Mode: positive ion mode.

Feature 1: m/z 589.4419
strong (>30%): 115.1106 [C7H15O+] 117.0909 [C6H13O2+] 173.1564 175.1324 [C9H19O3+]
medium (5-30%): 87.0460 101.0928 115.0727 174.1588 191.8024 204.1694 227.1996 [C14H27O2+] 231.1965 [C13H27O3+] 233.1732 [C12H25O4+] 234.1819 310.3106 586.4118 587.4073 587.5489
Call: Best ion formula, uncertain: C36H61O6+. This scan alone may not settle the call. Retention 522 s.

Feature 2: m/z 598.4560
strong (>30%): 115.1106 [C7H15O+] 173.1533 [C10H21O2+] 185.1345 214.1574 [C15H20N+]
medium (5-30%): 81.0306 101.0950 [C6H13O+] 115.0797 117.0908 [C6H13O2+] 159.0731 175.1297 231.1963 [C13H27O3+] 243.1752 [C17H23O+] 254.2496 272.1981 289.2480 311.2178 339.3205 477.3849
Call: Best ion formula, uncertain: C30H64NO10+. This scan alone may not settle the call. Retention 523 s.

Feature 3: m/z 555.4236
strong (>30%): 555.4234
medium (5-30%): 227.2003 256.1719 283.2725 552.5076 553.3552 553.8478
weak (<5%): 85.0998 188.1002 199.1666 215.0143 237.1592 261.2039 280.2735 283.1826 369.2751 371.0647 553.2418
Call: The ion is C30H60NaO7+. This scan alone may not settle the call. Retention 523 s.

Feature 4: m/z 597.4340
strong (>30%): 597.4336 [C32H62NaO8+ precursor]
medium (5-30%): 81.0299 [C3H6NaO+] 87.0436 [C4H7O2+] 115.1108 [C7H15O+] 117.0906 [C6H13O2+] 173.1541 [C10H21O2+] 175.1350 185.1356 214.1549
weak (<5%): 101.0957 [C6H13O+] 115.0872 231.1930 233.1724 243.1778 301.2223 310.3071 311.3033 347.2818
Call: Best ion formula, uncertain: C32H62NaO8+. This ion alone may not settle the call. Retention 525 s.

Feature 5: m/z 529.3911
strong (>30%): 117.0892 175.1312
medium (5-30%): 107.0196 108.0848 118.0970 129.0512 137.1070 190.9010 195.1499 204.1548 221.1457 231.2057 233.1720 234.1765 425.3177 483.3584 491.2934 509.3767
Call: Best ion formula, uncertain: C33H53O5+. This scan alone may not settle the call. Some main peaks are unassigned, so the spectrum may be mixed. Retention 527 s.

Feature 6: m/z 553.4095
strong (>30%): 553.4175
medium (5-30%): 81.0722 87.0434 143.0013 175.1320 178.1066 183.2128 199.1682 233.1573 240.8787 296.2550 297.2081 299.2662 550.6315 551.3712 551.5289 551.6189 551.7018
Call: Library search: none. No confident formula. Small ions: 87.0434 C4H7O2+. Retention 529 s.

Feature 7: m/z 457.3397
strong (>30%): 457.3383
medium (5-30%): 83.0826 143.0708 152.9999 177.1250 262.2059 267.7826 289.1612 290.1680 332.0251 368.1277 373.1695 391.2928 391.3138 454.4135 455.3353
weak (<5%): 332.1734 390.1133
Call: Best ion formula, uncertain: C24H51NaO4P+. This scan alone may not settle the call. Retention 533 s.

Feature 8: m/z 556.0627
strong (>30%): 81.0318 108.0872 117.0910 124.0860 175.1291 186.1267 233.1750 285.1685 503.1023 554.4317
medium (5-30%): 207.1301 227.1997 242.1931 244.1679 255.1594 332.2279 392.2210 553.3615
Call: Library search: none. No confident formula. Small ions: 124.0860 C6H10N3+, 117.0910 C6H13O2+. Retention 533 s.

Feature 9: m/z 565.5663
strong (>30%): 282.2802 [C18H36NO+] 310.3114 [C20H40NO+] 565.5663 [C36H73N2O2+ precursor]
medium (5-30%): 281.2965 283.2824 299.3054 [C18H39N2O+] 309.3253 [C20H41N2+] 311.3177 327.3373 [C20H43N2O+]
weak (<5%): 81.0318 117.0910 [C6H13O2+] 175.1337 186.1272 233.1764 265.2489 312.3155 331.2293 563.3857
Call: Likely N-[2-(hexadecanoylamino)ethyl]octadecanamide, CCCCCCCCCCCCCCCCCC(=O)NCCNC(=O)CCCCCCCCCCCCCCC or a close isomer (C36H72N2O2, [M+H]+). Class: Fatty Acyls. Retention 537 s.
Structure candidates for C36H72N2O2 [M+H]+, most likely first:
0.72 N-[2-(hexadecanoylamino)ethyl]octadecanamide, CCCCCCCCCCCCCCCCCC(=O)NCCNC(=O)CCCCCCCCCCCCCCC
0.28 none of these

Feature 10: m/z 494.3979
strong (>30%): 98.9841 [H4O4P+]
medium (5-30%): 80.9738 [H2O3P+] 116.9951 267.1717 [C12H28O4P+] 435.3612 [C24H52O4P+ (loss of C2H5NO)] 436.3643 457.3454
weak (<5%): 113.1329 140.0121 157.1226 161.1313 [C12H17+] 177.1187 197.9124 203.8137 268.1764 311.2107 311.3066 320.8623
Call: Best ion formula, uncertain: C26H57NO5P+. This scan alone may not settle the call. Retention 538 s.

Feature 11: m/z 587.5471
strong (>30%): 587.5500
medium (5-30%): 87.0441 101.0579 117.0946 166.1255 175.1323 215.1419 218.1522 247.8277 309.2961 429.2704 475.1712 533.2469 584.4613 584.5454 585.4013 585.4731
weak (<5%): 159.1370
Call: Best ion formula, uncertain: C36H72N2NaO2+. This ion alone may not settle the call. Retention 546 s.

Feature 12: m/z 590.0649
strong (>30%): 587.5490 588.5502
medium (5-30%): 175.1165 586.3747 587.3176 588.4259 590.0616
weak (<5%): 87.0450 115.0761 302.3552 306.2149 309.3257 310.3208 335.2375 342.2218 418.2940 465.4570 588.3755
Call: Likely inorganic or metal-containing ion. This scan alone may not settle the call. Retention 548 s.

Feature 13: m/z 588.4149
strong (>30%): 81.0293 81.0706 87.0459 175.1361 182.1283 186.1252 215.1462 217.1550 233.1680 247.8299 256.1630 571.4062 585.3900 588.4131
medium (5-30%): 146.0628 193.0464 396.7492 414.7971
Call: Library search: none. No confident formula. Small ions: 81.0706 C6H9+. Retention 549 s.

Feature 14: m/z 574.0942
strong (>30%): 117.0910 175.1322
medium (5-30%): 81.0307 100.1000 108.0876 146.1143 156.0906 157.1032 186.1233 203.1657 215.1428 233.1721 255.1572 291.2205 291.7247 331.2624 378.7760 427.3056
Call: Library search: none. No confident formula. Small ions: 117.0910 C6H13O2+. Retention 549 s.

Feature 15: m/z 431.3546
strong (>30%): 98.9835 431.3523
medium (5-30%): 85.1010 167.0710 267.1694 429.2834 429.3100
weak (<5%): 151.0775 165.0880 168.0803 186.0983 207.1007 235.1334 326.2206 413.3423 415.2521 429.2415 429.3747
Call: Best ion formula, uncertain: C28H47O3+. This scan alone may not settle the call. Some main peaks are unassigned, so the spectrum may be mixed. Retention 553 s.

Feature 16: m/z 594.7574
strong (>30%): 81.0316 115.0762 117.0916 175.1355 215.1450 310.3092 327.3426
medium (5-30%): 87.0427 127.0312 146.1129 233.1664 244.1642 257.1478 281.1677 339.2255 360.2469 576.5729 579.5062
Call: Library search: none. No confident formula. Small ions: 117.0916 C6H13O2+. Retention 555 s.

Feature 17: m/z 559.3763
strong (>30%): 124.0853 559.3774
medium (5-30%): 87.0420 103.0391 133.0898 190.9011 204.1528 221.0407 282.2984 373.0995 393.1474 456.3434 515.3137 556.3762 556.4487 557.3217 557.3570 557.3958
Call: Best ion formula, uncertain: C35H52NaO4+. This ion alone may not settle the call. Retention 559 s.

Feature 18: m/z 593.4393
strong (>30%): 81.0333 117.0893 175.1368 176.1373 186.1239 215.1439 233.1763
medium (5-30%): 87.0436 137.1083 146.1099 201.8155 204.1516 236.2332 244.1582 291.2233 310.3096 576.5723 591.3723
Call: Best ion formula, uncertain: C30H61N2O9+. This scan alone may not settle the call. Retention 560 s.

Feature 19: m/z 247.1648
strong (>30%): 124.0876 [C6H10N3+]
medium (5-30%): 123.0802 124.0628 125.0882 138.1197 148.0867 [C8H10N3+ (loss of C4H9N3)] 206.1428 247.1633 [C12H19N6+ precursor]
weak (<5%): 165.1149 207.1459
Call: Best ion formula, uncertain: C12H19N6+. This scan alone may not settle the call. Retention 566 s.

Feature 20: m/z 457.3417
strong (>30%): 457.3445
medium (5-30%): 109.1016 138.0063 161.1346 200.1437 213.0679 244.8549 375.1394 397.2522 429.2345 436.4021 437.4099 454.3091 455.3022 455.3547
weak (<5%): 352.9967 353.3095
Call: Best ion formula, uncertain: C28H45N2O3+. This scan alone may not settle the call. Retention 567 s.

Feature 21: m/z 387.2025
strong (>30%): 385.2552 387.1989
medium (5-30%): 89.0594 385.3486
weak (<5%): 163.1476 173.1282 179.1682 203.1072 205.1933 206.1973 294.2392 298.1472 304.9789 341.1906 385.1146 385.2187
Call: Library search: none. No confident formula. Small ions: 163.1476 C12H19+, 89.0594 C4H9O2+. Retention 568 s.

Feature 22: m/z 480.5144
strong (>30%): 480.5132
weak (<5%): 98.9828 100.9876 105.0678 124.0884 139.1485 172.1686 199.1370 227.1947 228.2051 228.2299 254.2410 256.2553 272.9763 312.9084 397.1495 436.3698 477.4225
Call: Best ion formula, uncertain: C32H66NO+. This scan alone may not settle the call. Retention 571 s.

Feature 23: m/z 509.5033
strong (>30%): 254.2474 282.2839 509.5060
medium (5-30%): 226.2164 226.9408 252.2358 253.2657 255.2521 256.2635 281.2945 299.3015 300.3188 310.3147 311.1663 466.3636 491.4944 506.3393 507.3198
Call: Best ion formula, uncertain: C32H65N2O2+. Retention 582 s.

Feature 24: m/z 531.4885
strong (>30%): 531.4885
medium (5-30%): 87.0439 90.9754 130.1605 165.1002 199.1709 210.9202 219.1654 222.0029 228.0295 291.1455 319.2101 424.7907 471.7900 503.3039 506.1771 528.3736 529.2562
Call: Best ion formula, uncertain: C32H64N2NaO2+. This ion alone may not settle the call. Retention 582 s.

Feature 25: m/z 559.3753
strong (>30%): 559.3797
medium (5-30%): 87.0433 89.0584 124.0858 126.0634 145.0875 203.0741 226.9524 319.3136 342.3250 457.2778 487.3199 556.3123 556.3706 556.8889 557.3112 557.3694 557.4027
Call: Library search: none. No confident formula. Small ions: 124.0858 C6H10N3+, 87.0433 C4H7O2+. Retention 584 s.

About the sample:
Source: Homo sapiens
Acquired on: maXis impact HD
Study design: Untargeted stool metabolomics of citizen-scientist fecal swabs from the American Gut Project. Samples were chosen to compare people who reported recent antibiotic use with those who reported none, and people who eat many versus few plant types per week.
Material: stool (fecal swab)
Extract: 90% ethanol-water
Method: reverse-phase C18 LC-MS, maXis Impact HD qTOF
Study: American Gut Phase 1 - Metabolomics
Repository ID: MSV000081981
